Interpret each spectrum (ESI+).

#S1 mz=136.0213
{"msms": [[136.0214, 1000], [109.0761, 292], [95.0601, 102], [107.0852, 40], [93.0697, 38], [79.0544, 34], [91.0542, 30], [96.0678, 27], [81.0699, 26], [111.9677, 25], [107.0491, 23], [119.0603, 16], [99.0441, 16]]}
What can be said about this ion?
Likely inorganic or metal-containing ion. This scan alone may not settle the call. Retention 6.6 min.

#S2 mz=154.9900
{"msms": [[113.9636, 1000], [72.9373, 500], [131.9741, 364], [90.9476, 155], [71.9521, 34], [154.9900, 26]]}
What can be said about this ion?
Likely inorganic or metal-containing ion. Retention 6.6 min.

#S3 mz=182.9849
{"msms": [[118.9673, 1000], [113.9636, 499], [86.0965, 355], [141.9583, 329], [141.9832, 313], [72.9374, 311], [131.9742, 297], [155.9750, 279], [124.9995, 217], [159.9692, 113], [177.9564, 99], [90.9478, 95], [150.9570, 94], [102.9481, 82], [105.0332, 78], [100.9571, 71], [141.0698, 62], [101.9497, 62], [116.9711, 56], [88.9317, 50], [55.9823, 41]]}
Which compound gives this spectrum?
Likely inorganic or metal-containing ion. Retention 6.3 min.

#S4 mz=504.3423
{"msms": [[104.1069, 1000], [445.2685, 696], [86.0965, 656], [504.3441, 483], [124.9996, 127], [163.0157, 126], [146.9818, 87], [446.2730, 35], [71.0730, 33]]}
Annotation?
A weak lead: LPC O-16:0, C24H52NO6P, [M+Na]+. Retention 6.4 min.
Peaks: 86.0965 = C5H12N+ | 104.1069 = C5H14NO+ | 146.9818 = C2H5NaO4P+ | 445.2685 = C21H43NaO6P+ loss of C3H9N | 504.3441 = C24H52NNaO6P+ (precursor)

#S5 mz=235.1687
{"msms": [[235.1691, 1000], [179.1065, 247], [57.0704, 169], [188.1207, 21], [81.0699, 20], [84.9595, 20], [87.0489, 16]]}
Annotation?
[M+H]+ of C15H22O2, probably 3,5-Ditert-butyl-4-hydroxybenzaldehyde, CC(C)(C)c1cc(C=O)cc(C(C)(C)C)c1O. Retention 6.3 min.
Peaks: 57.0704 = C4H9+ (piece *C(C)(C)C) | 81.0699 = C6H9+ loss of C9H14O2 | 179.1065 = C11H15O2+ (piece *c1cc(C=O)cc(C(C)(C)C)c1O) | 235.1691 = C15H23O2+ (precursor)
Chance of each structure for C15H22O2 [M+H]+: 3,5-Ditert-butyl-4-hydroxybenzaldehyde, CC(C)(C)c1cc(C=O)cc(C(C)(C)C)c1O (87%) | 3,5-Di-tert-butylsalicylaldehyde, CC(C)(C)c1cc(C=O)c(O)c(C(C)(C)C)c1 (6%) | none of these (7%)

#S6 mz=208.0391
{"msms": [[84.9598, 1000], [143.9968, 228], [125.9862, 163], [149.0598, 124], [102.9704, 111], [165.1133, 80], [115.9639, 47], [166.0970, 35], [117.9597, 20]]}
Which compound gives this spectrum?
Likely inorganic or metal-containing ion. Retention 6.4 min.

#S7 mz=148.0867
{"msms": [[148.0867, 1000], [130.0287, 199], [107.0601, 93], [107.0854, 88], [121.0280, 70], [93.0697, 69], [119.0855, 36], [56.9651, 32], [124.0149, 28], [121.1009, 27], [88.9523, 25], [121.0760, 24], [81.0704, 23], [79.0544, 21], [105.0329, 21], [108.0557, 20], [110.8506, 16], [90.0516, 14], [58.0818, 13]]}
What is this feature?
Best ion formula, uncertain: C8H10N3+. Retention 6.5 min.

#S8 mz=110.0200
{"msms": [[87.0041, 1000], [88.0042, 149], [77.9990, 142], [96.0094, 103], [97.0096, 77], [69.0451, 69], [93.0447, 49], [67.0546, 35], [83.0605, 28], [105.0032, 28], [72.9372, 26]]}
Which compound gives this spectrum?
Likely magnesium adduct ion: MgC2H4N3O+. This scan alone may not settle the call. Retention 6.4 min.

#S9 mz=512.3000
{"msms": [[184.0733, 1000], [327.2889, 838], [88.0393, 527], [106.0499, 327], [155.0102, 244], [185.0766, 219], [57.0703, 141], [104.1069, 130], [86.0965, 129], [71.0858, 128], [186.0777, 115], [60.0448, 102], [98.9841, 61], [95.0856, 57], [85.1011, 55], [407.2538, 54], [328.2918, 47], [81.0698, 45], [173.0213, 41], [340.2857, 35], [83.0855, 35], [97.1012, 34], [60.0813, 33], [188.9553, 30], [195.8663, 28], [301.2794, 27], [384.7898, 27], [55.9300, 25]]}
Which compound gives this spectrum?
A weak lead: LPS 17:0, C23H46NO9P, [M+H]+. Retention 6.4 min.
Peaks: 57.0703 = C4H9+ | 60.0448 = C2H6NO+ | 71.0858 = C5H11+ | 81.0698 = C6H9+ | 85.1011 = C6H13+ | 86.0965 = C5H12N+ | 88.0393 = C3H6NO2+ | 95.0856 = C7H11+ | 98.9841 = H4O4P+ | 104.1069 = C5H14NO+ | 106.0499 = C3H8NO3+ | 155.0102 = C3H8O5P+ | 173.0213 = C3H10O6P+ | 184.0733 = C5H15NO4P+ | 327.2889 = C20H39O3+ loss of C3H8NO6P

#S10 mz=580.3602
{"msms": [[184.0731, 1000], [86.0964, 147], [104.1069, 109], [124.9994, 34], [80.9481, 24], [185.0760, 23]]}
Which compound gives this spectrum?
Ion C28H55NO9P+, likely [M+H]+ of C28H54NO9P; structure open. Retention 6.4 min.
Peaks: 86.0964 = C5H12N+ | 104.1069 = C5H14NO+ | 184.0731 = C5H15NO4P+

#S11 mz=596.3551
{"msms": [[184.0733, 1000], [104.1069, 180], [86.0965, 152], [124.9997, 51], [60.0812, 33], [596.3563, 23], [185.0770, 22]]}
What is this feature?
Likely the lipid PC 20:1;O2 (C28H54NO10P, [M+H]+). Retention 6.4 min.
Peaks: 86.0965 = C5H12N+ | 104.1069 = C5H14NO+ | 124.9997 = C2H6O4P+ | 184.0733 = C5H15NO4P+ | 596.3563 = C28H55NO10P+ (precursor)

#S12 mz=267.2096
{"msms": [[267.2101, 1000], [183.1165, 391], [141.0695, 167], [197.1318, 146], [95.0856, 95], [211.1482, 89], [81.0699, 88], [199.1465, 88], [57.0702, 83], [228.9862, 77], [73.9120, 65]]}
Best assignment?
The ion is C20H27+. This scan alone may not settle the call. Retention 6.6 min.
Peaks: 57.0702 = C4H9+ | 81.0699 = C6H9+ loss of C14H18 | 95.0856 = C7H11+ loss of C13H16 | 141.0695 = C11H9+ loss of C9H18 | 183.1165 = C14H15+ loss of C6H12 | 197.1318 = C15H17+ loss of C5H10 | 211.1482 = C16H19+ loss of C4H8 | 267.2101 = C20H27+ (precursor)

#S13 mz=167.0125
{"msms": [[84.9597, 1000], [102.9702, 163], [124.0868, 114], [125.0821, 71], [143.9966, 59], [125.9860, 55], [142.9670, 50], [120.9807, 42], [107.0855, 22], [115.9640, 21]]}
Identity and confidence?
Likely inorganic or metal-containing ion. Retention 6.6 min.

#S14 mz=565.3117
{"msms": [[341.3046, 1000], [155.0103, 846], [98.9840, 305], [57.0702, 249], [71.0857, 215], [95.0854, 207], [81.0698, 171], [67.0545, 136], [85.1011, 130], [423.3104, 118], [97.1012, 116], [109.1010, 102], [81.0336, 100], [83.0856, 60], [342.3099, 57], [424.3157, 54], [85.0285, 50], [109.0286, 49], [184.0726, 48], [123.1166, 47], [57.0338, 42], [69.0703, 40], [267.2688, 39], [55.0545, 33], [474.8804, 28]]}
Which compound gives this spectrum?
Likely the lipid LPI 18:0 (C27H53O12P, [M+H-2H2O]+). Retention 6.6 min.
Peaks: 57.0338 = C3H5O+ | 57.0702 = C4H9+ | 67.0545 = C5H7+ | 69.0703 = C5H9+ | 71.0857 = C5H11+ | 81.0336 = C5H5O+ | 81.0698 = C6H9+ | 83.0856 = C6H11+ | 85.0285 = C4H5O2+ | 85.1011 = C6H13+ | 95.0854 = C7H11+ | 97.1012 = C7H13+ | 98.9840 = H4O4P+ | 109.0286 = C6H5O2+ | 109.1010 = C8H13+ | 123.1166 = C9H15+ | 155.0103 = C3H8O5P+ | 341.3046 = C21H41O3+ | 423.3104 = C25H43O5+ loss of C2H7O5P

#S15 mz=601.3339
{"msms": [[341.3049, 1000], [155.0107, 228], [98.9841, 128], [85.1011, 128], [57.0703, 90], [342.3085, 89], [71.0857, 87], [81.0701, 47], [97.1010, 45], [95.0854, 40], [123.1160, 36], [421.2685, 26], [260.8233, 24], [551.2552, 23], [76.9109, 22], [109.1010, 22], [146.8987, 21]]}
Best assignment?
Likely the lipid LPI 18:0 (C27H53O12P, [M+H]+). Retention 6.7 min.
Peaks: 57.0703 = C4H9+ | 71.0857 = C5H11+ | 81.0701 = C6H9+ | 85.1011 = C6H13+ | 97.1010 = C7H13+ | 98.9841 = H4O4P+ | 155.0107 = C3H8O5P+ | 341.3049 = C21H41O3+

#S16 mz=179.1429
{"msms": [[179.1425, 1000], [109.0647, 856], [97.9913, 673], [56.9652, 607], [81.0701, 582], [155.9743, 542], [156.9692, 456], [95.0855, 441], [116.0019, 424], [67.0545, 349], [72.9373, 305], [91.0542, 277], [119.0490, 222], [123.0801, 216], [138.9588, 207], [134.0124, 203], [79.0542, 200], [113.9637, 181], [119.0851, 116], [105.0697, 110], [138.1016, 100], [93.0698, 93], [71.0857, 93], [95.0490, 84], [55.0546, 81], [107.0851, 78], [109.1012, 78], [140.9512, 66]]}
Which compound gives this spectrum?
The ion is C12H19O+. Retention 6.5 min.

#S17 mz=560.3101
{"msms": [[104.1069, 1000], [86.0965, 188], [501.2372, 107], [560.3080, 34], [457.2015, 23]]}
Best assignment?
Likely the lipid LPC 18:1 (C26H52NO7P, [M+K]+). Retention 6.4 min.
Peaks: 86.0965 = C5H12N+ | 104.1069 = C5H14NO+ | 501.2372 = C23H43KO7P+ loss of C3H9N | 560.3080 = C26H52KNO7P+ (precursor)

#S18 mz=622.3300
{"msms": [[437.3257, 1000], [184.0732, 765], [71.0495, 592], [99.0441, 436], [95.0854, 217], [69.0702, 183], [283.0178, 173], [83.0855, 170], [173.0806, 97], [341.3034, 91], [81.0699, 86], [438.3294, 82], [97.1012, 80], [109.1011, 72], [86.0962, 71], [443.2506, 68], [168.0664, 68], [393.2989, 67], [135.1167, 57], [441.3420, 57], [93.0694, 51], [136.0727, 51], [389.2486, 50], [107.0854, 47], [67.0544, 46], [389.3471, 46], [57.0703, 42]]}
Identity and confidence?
Low-mass fragments fit 173.0806 C8H13O4+, 135.1167 C10H15+, 109.1011 C8H13+, 99.0441 C5H7O2+, 97.1012 C7H13+, 95.0854 C7H11+, 93.0694 C7H9+, 86.0962 C5H12N+, 83.0855 C6H11+, 81.0699 C6H9+, 71.0495 C4H7O+, 69.0702 C5H9+. Retention 6.6 min.

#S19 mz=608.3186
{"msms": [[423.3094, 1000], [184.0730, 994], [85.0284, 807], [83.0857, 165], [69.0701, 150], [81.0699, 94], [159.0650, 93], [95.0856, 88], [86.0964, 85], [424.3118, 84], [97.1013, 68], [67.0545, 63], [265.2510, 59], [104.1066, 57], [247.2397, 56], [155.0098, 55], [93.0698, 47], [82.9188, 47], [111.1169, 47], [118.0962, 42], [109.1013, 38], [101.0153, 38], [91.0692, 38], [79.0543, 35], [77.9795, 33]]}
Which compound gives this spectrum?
A weak lead: PS 22:2;O, C28H50NO11P, [M+H]+. Retention 6.5 min.
Peaks: 67.0545 = C5H7+ | 69.0701 = C5H9+ | 81.0699 = C6H9+ | 83.0857 = C6H11+ | 85.0284 = C4H5O2+ | 86.0964 = C5H12N+ | 93.0698 = C7H9+ | 95.0856 = C7H11+ | 97.1013 = C7H13+ | 104.1066 = C5H14NO+ | 111.1169 = C8H15+ | 155.0098 = C3H8O5P+ | 159.0650 = C7H11O4+ | 184.0730 = C5H15NO4P+ | 423.3094 = C25H43O5+ loss of C3H8NO6P

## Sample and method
Source: Mus musculus
MS platform: Q Exactive
Preparation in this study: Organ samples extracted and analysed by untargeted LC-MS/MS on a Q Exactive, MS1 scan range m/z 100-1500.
Run details: material: blood; sex: female
Data set: ABX 3D Mouse Plates 22-28
Keywords: 3DMouse
MassIVE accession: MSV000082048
